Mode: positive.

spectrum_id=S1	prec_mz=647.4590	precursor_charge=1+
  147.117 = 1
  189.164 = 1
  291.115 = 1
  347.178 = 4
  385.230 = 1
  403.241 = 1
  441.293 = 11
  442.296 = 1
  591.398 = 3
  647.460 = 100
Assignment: Tentatively Irgafos 168, CC(C)(C)c1ccc(OP(Oc2ccc(C(C)(C)C)cc2C(C)(C)C)Oc2ccc(C(C)(C)C)cc2C(C)(C)C)c(C(C)(C)C)c1 (C42H63O3P, [M+H]+). Observed at 24.5 min.
Peak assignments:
  147.117 C11H15+
  189.164 C14H21+
  291.115 C16H20O3P+
  347.178 C20H28O3P+
  403.241 C24H36O3P+
  591.398 C38H56O3P+ loss of C4H8
  647.460 C42H64O3P+ precursor
Possible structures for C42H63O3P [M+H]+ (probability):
  Irgafos 168, CC(C)(C)c1ccc(OP(Oc2ccc(C(C)(C)C)cc2C(C)(C)C)Oc2ccc(C(C)(C)C)cc2C(C)(C)C)c(C(C)(C)C)c1 (61%)
  tris(3,5-ditert-butylphenyl) phosphite, CC(C)(C)c1cc(OP(Oc2cc(C(C)(C)C)cc(C(C)(C)C)c2)Oc2cc(C(C)(C)C)cc(C(C)(C)C)c2)cc(C(C)(C)C)c1 (7%)
  none of these (32%)

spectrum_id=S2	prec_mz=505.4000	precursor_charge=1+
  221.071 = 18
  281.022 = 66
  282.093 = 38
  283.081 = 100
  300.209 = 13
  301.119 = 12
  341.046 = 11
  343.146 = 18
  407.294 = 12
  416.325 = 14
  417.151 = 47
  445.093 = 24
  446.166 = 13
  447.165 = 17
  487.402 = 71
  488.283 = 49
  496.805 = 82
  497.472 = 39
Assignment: Tentative composition C30H53N2O4+. A better scan would help confirm this. Some main peaks are unassigned, so the spectrum may be mixed. Observed at 24.7 min.

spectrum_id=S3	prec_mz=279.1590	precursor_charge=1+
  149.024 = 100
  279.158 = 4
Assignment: Ion C16H23O4+, likely [M+H]+ of C16H22O4; structure open. Class: Benzene and substituted derivatives. Observed at 25.6 min.
Peak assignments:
  149.024 C8H5O3+ loss of C8H18O
  279.158 C16H23O4+ precursor
Possible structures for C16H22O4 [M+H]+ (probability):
  Dibutyl phthalate, CCCCOC(=O)c1ccccc1C(=O)OCCCC (30%)
  Octyl hydrogen phthalate, CCCCCCCCOC(=O)c1ccccc1C(=O)O (7%)
  Diisobutyl phthalate, CC(C)COC(=O)c1ccccc1C(=O)OCC(C)C (6%)
  none of these (57%)

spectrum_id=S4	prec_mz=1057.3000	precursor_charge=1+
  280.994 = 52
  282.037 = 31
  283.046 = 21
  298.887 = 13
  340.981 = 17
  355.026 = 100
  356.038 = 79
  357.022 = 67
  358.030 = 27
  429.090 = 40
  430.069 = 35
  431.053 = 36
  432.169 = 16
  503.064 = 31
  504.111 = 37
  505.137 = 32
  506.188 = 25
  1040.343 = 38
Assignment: Reads as siloxane background ion. A better scan would help confirm this. Observed at 25.0 min.

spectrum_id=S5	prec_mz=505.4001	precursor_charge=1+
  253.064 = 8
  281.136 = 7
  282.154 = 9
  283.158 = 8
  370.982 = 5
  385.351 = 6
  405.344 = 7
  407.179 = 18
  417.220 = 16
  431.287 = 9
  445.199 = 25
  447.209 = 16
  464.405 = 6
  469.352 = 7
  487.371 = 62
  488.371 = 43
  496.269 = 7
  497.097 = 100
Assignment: Tentative composition C30H53N2O4+. A better scan would help confirm this. Observed at 24.3 min.

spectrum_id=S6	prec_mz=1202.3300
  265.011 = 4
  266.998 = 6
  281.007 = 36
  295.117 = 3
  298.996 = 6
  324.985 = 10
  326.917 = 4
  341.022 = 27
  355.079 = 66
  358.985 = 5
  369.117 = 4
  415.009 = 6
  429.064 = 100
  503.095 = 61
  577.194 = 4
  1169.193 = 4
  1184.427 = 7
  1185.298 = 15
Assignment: Reads as siloxane background ion. A better scan would help confirm this. Observed at 25.7 min.

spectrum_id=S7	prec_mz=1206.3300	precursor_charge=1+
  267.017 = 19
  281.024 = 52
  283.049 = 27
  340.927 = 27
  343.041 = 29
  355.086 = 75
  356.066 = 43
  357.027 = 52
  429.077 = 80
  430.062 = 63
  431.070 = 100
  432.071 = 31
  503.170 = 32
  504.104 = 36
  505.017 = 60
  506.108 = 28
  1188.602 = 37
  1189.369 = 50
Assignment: Reads as siloxane background ion. A better scan would help confirm this. Observed at 25.7 min.

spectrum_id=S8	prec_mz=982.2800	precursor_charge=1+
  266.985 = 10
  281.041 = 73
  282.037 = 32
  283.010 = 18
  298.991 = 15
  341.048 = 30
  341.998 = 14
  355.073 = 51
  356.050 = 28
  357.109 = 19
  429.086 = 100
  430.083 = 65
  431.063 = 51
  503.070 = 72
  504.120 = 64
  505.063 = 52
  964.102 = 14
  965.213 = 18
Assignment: Reads as siloxane background ion. A better scan would help confirm this. Observed at 24.5 min.

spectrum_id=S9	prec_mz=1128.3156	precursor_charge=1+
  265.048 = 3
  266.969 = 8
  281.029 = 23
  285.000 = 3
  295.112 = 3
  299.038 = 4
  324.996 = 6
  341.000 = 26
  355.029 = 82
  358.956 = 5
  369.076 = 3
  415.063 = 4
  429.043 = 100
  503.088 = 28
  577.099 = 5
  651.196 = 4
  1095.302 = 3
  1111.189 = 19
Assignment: Reads as siloxane background ion. A better scan would help confirm this. Observed at 25.4 min.

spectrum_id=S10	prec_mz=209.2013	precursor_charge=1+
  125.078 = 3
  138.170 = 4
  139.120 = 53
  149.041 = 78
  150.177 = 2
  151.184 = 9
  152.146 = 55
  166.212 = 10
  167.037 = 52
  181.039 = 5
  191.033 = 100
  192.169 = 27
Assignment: Tentative composition C13H25N2+. A better scan would help confirm this. Some main peaks are unassigned, so the spectrum may be mixed. Observed at 24.8 min.

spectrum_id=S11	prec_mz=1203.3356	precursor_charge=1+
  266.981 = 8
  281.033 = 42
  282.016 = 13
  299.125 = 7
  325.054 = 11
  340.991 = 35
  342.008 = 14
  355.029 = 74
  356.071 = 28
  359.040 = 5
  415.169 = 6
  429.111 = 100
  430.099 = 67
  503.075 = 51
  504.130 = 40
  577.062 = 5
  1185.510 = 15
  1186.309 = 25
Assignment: Reads as siloxane background ion. A better scan would help confirm this. Observed at 25.7 min.

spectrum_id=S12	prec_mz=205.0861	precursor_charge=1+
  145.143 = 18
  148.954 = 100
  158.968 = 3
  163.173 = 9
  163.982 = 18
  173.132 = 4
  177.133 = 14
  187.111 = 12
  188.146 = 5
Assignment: Tentative composition C12H13O3+. A better scan would help confirm this. Some main peaks are unassigned, so the spectrum may be mixed. Observed at 25.6 min.

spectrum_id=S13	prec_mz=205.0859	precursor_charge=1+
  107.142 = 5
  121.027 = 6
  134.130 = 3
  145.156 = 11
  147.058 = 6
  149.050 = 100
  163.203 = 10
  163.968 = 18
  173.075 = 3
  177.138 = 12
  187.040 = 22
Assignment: Tentative composition C12H13O3+. A better scan would help confirm this. Some main peaks are unassigned, so the spectrum may be mixed. Observed at 24.8 min.

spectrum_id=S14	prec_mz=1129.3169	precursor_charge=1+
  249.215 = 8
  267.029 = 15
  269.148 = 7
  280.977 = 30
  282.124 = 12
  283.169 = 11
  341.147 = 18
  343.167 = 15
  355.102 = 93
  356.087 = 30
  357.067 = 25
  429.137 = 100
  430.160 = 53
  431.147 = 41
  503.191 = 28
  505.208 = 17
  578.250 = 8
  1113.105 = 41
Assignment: Reads as siloxane background ion. A better scan would help confirm this. Observed at 25.5 min.

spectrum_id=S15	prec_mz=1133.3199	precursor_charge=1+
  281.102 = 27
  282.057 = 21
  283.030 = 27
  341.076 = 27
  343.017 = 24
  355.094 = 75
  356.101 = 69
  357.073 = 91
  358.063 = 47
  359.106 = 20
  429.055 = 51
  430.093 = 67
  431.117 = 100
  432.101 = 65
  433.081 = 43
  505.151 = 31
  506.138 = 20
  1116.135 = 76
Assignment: Reads as siloxane background ion. A better scan would help confirm this. Observed at 25.4 min.

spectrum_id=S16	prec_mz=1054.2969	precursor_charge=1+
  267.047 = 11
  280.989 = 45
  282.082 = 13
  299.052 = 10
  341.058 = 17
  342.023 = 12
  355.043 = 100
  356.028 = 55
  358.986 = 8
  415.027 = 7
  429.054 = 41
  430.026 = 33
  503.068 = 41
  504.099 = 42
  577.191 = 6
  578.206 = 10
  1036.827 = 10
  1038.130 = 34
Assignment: Reads as siloxane background ion. A better scan would help confirm this. Observed at 25.1 min.

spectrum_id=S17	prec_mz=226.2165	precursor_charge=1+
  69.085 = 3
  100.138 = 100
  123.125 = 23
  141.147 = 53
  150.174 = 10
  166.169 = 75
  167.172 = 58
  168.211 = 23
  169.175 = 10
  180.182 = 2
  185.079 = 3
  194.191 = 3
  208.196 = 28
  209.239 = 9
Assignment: Tentative composition C14H28NO+. A better scan would help confirm this. Some main peaks are unassigned, so the spectrum may be mixed. Observed at 25.3 min.

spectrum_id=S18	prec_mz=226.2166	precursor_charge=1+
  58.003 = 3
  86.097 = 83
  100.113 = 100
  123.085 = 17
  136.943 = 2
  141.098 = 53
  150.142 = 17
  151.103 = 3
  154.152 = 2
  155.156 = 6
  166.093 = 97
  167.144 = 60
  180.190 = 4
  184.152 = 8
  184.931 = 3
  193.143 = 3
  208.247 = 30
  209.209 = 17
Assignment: Mass differences fit C3H9N to 167.144. Small ions: 86.097 C5H12N+. Possible markers: 86.097 (leucine or isoleucine immonium). No formula scored well. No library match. Observed at 25.9 min.

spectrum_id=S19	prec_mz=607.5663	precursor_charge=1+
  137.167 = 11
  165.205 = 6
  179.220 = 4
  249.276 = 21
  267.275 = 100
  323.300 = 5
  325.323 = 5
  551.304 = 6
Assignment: The ion is C39H75O4+. A better scan would help confirm this. Observed at 24.9 min.

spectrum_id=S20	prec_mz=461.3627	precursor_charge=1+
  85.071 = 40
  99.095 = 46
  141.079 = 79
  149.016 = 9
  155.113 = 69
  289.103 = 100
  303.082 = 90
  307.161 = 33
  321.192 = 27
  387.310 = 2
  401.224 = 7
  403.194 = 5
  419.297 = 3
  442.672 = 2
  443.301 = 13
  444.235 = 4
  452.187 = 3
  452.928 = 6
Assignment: The ion is C29H49O4+. A better scan would help confirm this. Some main peaks are unassigned, so the spectrum may be mixed. Observed at 24.9 min.

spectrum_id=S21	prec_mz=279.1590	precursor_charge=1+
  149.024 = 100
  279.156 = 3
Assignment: Ion C16H23O4+, likely [M+H]+ of C16H22O4; structure open. Observed at 25.1 min.
Peak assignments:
  149.024 C8H5O3+ loss of C8H18O
  279.156 C16H23O4+ precursor
Possible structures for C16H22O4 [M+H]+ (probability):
  Dibutyl phthalate, CCCCOC(=O)c1ccccc1C(=O)OCCCC (30%)
  Octyl hydrogen phthalate, CCCCCCCCOC(=O)c1ccccc1C(=O)O (7%)
  Diisobutyl phthalate, CC(C)COC(=O)c1ccccc1C(=O)OCC(C)C (7%)
  none of these (56%)

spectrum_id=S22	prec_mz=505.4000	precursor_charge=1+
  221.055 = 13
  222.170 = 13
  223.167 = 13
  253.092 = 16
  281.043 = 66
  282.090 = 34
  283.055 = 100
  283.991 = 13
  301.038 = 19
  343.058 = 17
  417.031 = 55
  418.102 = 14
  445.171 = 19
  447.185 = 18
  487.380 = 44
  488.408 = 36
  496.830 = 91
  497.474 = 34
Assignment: Tentative composition C30H53N2O4+. A better scan would help confirm this. Some main peaks are unassigned, so the spectrum may be mixed. Observed at 26.0 min.

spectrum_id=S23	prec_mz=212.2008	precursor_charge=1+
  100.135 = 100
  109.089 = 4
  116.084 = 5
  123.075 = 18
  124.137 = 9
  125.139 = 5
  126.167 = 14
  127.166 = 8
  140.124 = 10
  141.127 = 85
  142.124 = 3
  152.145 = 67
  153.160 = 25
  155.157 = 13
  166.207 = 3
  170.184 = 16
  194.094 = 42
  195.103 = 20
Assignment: Tentative composition C13H26NO+. Observed at 24.9 min.

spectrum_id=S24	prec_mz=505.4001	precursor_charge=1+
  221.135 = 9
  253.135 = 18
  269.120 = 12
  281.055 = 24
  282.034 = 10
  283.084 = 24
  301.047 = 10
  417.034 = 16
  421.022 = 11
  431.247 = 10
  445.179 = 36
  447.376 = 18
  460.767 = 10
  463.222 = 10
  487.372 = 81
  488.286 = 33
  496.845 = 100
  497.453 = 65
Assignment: Tentative composition C30H53N2O4+. A better scan would help confirm this. Observed at 25.2 min.

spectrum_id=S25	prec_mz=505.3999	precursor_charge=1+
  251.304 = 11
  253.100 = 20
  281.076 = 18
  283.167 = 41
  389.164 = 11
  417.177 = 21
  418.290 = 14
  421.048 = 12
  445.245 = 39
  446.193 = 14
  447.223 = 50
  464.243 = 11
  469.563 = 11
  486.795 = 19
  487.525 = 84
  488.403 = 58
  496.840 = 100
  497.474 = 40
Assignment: Tentative composition C30H53N2O4+. A better scan would help confirm this. Some main peaks are unassigned, so the spectrum may be mixed. Observed at 25.6 min.

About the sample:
Species: Homo sapiens
Instrument: LTQ Velos ETD
Sample: material: cerebrospinal fluid; method: LC-MS/MS lipidomics, positive mode; clinical group: reference population, no known metabolic disease
Data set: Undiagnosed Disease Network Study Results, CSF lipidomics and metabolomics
